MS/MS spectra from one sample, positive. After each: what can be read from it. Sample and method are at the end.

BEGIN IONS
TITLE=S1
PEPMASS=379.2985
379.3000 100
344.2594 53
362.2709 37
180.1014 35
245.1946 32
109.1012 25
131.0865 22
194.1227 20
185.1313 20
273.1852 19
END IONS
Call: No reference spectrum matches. No confident formula. Neutral losses: NH3 to 362.2709. By mass alone: 109.1012 C8H13+. It comes off at 6.3 min.

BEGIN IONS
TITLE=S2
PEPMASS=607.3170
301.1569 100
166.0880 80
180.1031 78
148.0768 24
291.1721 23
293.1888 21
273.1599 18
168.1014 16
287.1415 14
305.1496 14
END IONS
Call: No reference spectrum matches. No confident formula. It comes off at 6.3 min.

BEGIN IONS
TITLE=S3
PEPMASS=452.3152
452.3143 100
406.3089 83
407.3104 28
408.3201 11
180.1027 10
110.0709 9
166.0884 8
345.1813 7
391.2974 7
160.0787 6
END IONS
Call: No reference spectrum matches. No confident formula. Neutral losses: CH2O2 to 406.3089. By mass alone: 110.0709 C5H8N3+. It comes off at 6.4 min.

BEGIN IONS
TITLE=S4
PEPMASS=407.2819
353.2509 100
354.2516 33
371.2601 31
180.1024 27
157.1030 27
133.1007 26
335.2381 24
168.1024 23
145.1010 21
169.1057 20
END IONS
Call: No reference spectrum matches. No confident formula. Neutral losses: 2 H2O to 371.2601. By mass alone: 145.1010 C11H13+, 133.1007 C10H13+. It comes off at 6.4 min.

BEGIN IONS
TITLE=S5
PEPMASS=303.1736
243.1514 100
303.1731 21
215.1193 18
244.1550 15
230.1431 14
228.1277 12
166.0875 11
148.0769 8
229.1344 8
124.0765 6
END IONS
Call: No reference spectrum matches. Formula candidates: C14H27N2O3S+ (32% of fragment height). Neutral losses: C2H4O2 to 243.1514. It comes off at 6.4 min.

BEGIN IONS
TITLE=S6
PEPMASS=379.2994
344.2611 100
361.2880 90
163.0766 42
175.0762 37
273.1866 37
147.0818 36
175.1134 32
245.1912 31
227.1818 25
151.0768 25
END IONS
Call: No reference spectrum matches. No confident formula. Neutral losses: H2O to 361.2880, H2O + NH3 to 344.2611. It comes off at 6.4 min.

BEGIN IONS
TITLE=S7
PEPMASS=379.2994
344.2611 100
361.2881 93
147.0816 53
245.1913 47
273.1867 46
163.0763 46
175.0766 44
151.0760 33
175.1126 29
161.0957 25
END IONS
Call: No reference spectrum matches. No confident formula. Neutral losses: H2O to 361.2881, H2O + NH3 to 344.2611. It comes off at 6.5 min.

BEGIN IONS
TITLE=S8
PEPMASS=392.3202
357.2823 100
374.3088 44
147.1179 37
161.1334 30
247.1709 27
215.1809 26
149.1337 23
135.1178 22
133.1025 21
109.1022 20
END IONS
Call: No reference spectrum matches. No confident formula. Neutral losses: H2O to 374.3088, H2O + NH3 to 357.2823. It comes off at 6.5 min.

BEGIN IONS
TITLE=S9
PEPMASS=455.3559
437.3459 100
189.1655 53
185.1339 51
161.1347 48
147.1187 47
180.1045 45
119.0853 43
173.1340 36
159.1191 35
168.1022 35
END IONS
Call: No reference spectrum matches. No confident formula. By mass alone: 119.0853 C9H11+. It comes off at 6.6 min.

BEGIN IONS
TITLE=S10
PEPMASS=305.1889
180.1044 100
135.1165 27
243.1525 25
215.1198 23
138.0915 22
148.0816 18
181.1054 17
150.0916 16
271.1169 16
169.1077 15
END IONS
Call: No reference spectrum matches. No confident formula. By mass alone: 135.1165 C10H15+. It comes off at 6.7 min.

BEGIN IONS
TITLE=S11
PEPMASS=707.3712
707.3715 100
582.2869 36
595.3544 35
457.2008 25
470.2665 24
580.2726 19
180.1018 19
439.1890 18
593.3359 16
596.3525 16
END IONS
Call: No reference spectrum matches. No confident formula. It comes off at 6.7 min.

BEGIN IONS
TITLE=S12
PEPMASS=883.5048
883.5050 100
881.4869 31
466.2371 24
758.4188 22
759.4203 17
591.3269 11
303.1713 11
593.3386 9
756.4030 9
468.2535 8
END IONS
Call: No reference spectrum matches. No confident formula. It comes off at 6.7 min.

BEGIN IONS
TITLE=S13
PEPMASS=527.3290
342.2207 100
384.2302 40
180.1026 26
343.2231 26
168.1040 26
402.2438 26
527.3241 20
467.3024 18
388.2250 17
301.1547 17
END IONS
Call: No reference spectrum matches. No confident formula. It comes off at 6.7 min.

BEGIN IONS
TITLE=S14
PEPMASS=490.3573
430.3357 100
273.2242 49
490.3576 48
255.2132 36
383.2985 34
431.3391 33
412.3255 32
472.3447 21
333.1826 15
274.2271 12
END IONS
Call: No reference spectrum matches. No confident formula. Neutral losses: C2H4O2 to 430.3357. It comes off at 6.8 min.

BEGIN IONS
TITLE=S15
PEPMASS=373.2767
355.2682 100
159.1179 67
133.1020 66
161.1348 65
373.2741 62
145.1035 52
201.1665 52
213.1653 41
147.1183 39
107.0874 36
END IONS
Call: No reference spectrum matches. No confident formula. It comes off at 6.8 min.

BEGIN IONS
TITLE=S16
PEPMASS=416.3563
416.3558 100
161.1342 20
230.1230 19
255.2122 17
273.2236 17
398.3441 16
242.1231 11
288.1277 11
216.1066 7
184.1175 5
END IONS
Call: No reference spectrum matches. No confident formula. Neutral losses: H2O to 398.3441. It comes off at 6.8 min.

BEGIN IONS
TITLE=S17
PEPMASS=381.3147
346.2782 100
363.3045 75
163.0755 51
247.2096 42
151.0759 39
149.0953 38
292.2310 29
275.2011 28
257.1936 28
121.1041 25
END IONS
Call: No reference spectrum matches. No confident formula. Neutral losses: H2O to 363.3045, H2O + NH3 to 346.2782. It comes off at 6.9 min.

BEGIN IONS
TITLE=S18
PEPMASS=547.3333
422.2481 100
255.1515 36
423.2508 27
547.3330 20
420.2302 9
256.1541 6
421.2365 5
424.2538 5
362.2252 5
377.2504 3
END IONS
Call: Tentative composition C24H51O13+. This scan alone may not settle the call. Much of the strong signal is not assigned to this ion. It comes off at 6.9 min.

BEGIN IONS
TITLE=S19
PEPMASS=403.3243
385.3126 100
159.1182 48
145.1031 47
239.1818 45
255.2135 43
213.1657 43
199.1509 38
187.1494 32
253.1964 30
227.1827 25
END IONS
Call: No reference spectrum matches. No confident formula. Neutral losses: H2O to 385.3126. It comes off at 6.9 min.

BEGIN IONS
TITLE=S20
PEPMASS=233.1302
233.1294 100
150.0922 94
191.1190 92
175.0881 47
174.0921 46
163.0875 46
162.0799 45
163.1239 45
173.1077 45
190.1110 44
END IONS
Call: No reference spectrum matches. No confident formula. Neutral losses: C2H2O to 191.1190, C2H4O2 to 173.1077. It comes off at 6.9 min.

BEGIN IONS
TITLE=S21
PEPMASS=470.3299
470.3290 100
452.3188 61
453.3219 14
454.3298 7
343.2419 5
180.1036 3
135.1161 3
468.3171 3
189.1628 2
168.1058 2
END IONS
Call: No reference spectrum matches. No confident formula. Neutral losses: H2O to 452.3188. By mass alone: 135.1161 C10H15+. It comes off at 6.9 min.

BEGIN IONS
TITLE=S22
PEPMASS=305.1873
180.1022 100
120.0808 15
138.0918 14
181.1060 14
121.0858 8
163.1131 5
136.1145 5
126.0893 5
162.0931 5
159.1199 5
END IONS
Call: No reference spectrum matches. No confident formula. By mass alone: 121.0858 C5H13O3+, 120.0808 C8H10N+. It comes off at 7.0 min.

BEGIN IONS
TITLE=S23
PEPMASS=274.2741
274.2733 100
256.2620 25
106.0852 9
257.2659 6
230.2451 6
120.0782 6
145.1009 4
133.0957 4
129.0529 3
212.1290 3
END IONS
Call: Composition C16H36NO2+; not identified further. It comes off at 7.1 min.

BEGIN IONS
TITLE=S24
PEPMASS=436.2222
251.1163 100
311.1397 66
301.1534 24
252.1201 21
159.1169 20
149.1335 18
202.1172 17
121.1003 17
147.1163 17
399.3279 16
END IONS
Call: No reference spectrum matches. No confident formula. By mass alone: 159.1169 C12H15+, 147.1163 C11H15+. It comes off at 7.1 min.

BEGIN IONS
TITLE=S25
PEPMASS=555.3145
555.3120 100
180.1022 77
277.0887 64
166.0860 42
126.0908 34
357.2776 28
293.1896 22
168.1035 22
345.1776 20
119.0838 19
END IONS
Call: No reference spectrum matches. No confident formula. By mass alone: 166.0860 C9H12NO2+, 126.0908 C7H12NO+. It comes off at 7.1 min.

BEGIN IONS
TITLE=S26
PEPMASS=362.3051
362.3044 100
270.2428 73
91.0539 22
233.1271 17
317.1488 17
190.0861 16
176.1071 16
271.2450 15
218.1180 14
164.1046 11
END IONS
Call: Composition C23H40NO2+; not identified further. It comes off at 7.2 min.

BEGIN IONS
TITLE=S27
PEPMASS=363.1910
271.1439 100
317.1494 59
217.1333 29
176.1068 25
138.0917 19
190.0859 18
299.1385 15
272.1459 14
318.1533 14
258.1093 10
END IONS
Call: Tentative composition C19H27N2O5+. It comes off at 7.2 min.
Assigned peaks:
m/z 138.0917 C8H12NO+
m/z 176.1068 C11H14NO+
m/z 190.0859 C11H12NO2+
m/z 217.1333 C13H17N2O+
m/z 271.1439 C16H19N2O2+ (loss of C3H8O3)
m/z 299.1385 C17H19N2O3+ (loss of C2H8O2)
m/z 317.1494 C17H21N2O4+ (loss of C2H6O)

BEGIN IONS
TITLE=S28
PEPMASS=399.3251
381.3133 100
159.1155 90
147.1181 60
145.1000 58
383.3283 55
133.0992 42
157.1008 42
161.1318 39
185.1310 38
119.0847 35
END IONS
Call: Composition C27H43O2+; not identified further. This scan alone may not settle the call. It comes off at 7.3 min.
Possible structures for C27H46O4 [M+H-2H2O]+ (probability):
0.15 3alpha,7alpha,12alpha-trihydroxy-5beta-cholestan-26-al, CC(C=O)CCCC(C)C1CCC2C3C(O)CC4CC(O)CCC4(C)C3CC(O)C12C
0.85 other
Assigned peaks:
m/z 119.0847 C9H11+
m/z 145.1000 C11H13+
m/z 157.1008 C12H13+
m/z 159.1155 C12H15+
m/z 161.1318 C12H17+
m/z 381.3133 C27H41O+ (loss of H2O)

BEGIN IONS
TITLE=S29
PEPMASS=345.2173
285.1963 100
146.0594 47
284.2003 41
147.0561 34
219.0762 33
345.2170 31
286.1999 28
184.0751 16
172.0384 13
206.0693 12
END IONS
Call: Likely formula C20H28N2O3 ([M+H]+, ion C20H29N2O3+). It comes off at 7.3 min.
Assigned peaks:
m/z 146.0594 C9H8NO+
m/z 172.0384 C10H6NO2+
m/z 184.0751 C12H10NO+
m/z 219.0762 C11H11N2O3+
m/z 284.2003 C19H26NO+ (loss of CH3NO2)
m/z 285.1963 C18H25N2O+ (loss of C2H4O2)
m/z 345.2170 precursor

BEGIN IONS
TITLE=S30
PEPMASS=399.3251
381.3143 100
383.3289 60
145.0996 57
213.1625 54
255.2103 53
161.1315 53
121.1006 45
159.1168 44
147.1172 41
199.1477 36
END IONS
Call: Likely formula C27H46O4 ([M+H-2H2O]+, ion C27H43O2+). Class: Steroids and steroid derivatives. It comes off at 7.3 min.
Possible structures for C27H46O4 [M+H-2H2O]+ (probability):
0.17 3alpha,7alpha,12alpha-trihydroxy-5beta-cholestan-26-al, CC(C=O)CCCC(C)C1CCC2C3C(O)CC4CC(O)CCC4(C)C3CC(O)C12C
0.83 other
Assigned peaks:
m/z 121.1006 C9H13+
m/z 147.1172 C11H15+
m/z 159.1168 C12H15+
m/z 161.1315 C12H17+
m/z 199.1477 C15H19+
m/z 213.1625 C16H21+
m/z 255.2103 C19H27+
m/z 381.3143 C27H41O+ (loss of H2O)

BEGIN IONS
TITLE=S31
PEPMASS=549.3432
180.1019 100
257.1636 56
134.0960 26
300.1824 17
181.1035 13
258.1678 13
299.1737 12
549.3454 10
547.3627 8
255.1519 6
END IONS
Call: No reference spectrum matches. No confident formula. By mass alone: 134.0960 C9H12N+. It comes off at 7.3 min.

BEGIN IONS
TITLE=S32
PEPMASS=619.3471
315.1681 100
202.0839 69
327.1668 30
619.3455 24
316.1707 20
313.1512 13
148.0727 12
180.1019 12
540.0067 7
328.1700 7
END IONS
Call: [M+Na]+ of C33H48N4O6, probably Stercobilinogen, CCC1C(=O)NC(Cc2[nH]c(Cc3[nH]c(CC4NC(=O)C(C)C4CC)c(C)c3CCC(=O)O)c(CCC(=O)O)c2C)C1C. It comes off at 7.5 min.
Possible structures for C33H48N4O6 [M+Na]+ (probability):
0.71 Stercobilinogen, CCC1C(=O)NC(Cc2[nH]c(Cc3[nH]c(CC4NC(=O)C(C)C4CC)c(C)c3CCC(=O)O)c(CCC(=O)O)c2C)C1C
0.29 other
Assigned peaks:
m/z 148.0727 C7H11NNaO+
m/z 180.1019 C10H14NO2+
m/z 202.0839 C10H13NNaO2+
m/z 313.1512 C16H22N2NaO3+
m/z 315.1681 C16H24N2NaO3+
m/z 327.1668 C17H24N2NaO3+
m/z 619.3455 precursor

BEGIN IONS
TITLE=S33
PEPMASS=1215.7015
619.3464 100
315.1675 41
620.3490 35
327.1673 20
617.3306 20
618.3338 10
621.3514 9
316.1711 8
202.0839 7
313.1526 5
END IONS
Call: Tentative composition C66H96N8NaO12+. Much of the strong signal is not assigned to this ion. It comes off at 7.5 min.

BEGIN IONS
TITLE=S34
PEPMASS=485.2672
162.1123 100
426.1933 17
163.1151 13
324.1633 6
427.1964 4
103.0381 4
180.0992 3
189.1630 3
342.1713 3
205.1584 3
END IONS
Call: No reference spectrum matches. No confident formula. Neutral losses: C3H9N to 426.1933. By mass alone: 162.1123 C7H16NO3+. It comes off at 7.5 min.

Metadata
The study covers: Homo sapiens, Rattus norvegicus
Acquired on: maXis
Preparation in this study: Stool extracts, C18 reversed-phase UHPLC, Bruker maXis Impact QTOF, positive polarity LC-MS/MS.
This injection: material: stool; method: C18 RP-UHPLC, positive mode, Bruker maXis Impact
Data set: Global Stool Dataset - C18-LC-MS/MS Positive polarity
